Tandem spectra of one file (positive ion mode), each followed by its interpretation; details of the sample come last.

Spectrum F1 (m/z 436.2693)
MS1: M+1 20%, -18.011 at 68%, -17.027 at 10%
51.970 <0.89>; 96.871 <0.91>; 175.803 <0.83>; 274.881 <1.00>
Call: Best ion formula, uncertain: C24H38NO6+. This ion alone may not settle the call. Some main peaks are unassigned, so the spectrum may be mixed. It comes off at 5.8 min. Collision energy 23.

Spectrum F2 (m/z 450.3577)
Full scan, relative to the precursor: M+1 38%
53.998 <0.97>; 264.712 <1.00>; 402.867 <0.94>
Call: Best ion formula, uncertain: C27H48NO4+. It comes off at 5.8 min. Collision energy 23.

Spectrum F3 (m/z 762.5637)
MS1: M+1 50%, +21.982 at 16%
184.073 <1.00> C5H15NO4P+; 357.068 <0.02>; 431.087 <0.02>; 432.086 <0.02>; 744.554 <0.06> C41H79NO8P+ loss of H2O; 762.563 <0.33> precursor
Call: Tentatively the lipid PC 33:1;O (C41H80NO9P, [M+H]+). It comes off at 5.8 min. Collision energy 23.

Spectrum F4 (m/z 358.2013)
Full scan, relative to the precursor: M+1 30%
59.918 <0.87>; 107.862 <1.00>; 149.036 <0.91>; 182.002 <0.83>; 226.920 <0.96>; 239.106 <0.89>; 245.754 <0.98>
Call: Best ion formula, uncertain: C21H28NO4+. A better scan would help confirm this. It comes off at 5.8 min. Collision energy 23.

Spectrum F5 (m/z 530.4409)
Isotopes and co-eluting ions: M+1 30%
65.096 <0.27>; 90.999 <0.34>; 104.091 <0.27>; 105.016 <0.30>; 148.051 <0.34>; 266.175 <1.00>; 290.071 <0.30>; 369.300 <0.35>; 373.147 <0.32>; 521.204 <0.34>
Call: Best ion formula, uncertain: C30H60NO6+. A better scan would help confirm this. It comes off at 5.7 min. Collision energy 23.

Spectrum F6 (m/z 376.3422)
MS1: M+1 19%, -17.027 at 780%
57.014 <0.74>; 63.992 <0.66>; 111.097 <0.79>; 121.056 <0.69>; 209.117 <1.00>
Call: Best ion formula, uncertain: C21H46NO4+. Some main peaks are unassigned, so the spectrum may be mixed. It comes off at 5.7 min. Collision energy 23.

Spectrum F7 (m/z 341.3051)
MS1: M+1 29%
57.070 <0.05> C4H9+; 71.085 <0.05> C5H11+; 81.070 <0.04> C6H9+; 85.101 <0.03> C6H13+; 99.080 <0.06> C6H11O+; 109.101 <0.02> C8H13+; 127.112 <0.08> C8H15O+; 173.096 <0.09>; 294.279 <0.02>; 341.305 <1.00> precursor
Call: The ion is C21H41O3+. Likely class: Glycerolipids. It comes off at 5.8 min. Collision energy 23.

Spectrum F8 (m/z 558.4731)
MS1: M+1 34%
79.071 <0.38>; 81.965 <0.39>; 96.894 <0.30>; 112.004 <0.36>; 268.993 <0.33>; 274.875 <0.35>; 369.301 <0.57> C22H41O4+; 397.332 <1.00> C24H45O4+
Call: Best ion formula, uncertain: C32H64NO6+. It comes off at 5.7 min. Collision energy 23.

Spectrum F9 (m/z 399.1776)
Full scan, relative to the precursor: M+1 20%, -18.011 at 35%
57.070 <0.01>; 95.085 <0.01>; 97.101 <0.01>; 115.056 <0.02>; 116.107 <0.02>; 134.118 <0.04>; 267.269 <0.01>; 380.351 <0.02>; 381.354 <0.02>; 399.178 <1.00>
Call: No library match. No formula scored well. It comes off at 5.7 min. Collision energy 23.

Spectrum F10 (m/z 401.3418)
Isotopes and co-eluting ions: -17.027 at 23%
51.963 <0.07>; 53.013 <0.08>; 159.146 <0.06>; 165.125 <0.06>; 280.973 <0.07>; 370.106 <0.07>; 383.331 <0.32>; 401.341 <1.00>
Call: Best ion formula, uncertain: C27H45O2+. It comes off at 5.6 min. Collision energy 23.

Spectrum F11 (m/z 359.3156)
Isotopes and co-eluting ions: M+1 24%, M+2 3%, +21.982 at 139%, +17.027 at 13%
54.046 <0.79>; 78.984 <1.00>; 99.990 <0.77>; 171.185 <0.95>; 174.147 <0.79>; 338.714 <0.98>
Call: The ion is C21H43O4+. This ion alone may not settle the call. Some main peaks are unassigned, so the spectrum may be mixed. It comes off at 5.7 min. Collision energy 23.

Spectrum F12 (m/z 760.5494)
184.073 <1.00> C5H15NO4P+; 281.052 <0.09>; 299.061 <0.21>; 300.062 <0.08>; 301.059 <0.12>; 417.035 <0.08>; 431.088 <0.07>; 505.104 <0.14>; 742.539 <0.09> C41H77NO8P+ loss of H2O; 760.550 <0.19> precursor
Call: Best ion formula, uncertain: C41H79NO9P+. The spectrum may be mixed. It comes off at 5.8 min. Collision energy 23.

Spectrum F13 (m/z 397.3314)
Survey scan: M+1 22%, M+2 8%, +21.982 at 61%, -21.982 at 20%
57.070 <0.09> C4H9+; 79.902 <0.03>; 81.070 <0.10> C6H9+; 95.085 <0.03> C7H11+; 109.101 <0.04> C8H13+; 127.112 <0.10> C8H15O+; 155.143 <0.11> C10H19O+; 218.069 <0.03>; 379.299 <0.18>; 397.332 <1.00> precursor
Call: The ion is C24H45O4+. A better scan would help confirm this. It comes off at 5.8 min. Collision energy 23.

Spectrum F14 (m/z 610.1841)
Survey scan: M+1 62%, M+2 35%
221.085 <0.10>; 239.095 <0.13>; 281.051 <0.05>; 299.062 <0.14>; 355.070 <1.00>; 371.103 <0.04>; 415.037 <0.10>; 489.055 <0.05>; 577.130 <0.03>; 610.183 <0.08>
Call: Likely siloxane background ion. It comes off at 5.7 min. Collision energy 23.

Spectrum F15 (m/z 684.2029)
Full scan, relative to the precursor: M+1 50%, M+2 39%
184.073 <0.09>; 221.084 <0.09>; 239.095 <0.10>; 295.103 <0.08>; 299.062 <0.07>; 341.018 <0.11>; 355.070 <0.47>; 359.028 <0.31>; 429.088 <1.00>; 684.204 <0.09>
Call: Likely siloxane background ion. It comes off at 5.8 min. Collision energy 23.

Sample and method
Organism: Homo sapiens
Mass spectrometer: Thermo Orbitrap Exploris 240
Sample: material: cultured fibroblast cells; treatment: mock infection; time: 24 hours post infection; strain: HFF-hTERT fibroblasts; sample source: Primary human fibroblast cells (HFF)
Dataset: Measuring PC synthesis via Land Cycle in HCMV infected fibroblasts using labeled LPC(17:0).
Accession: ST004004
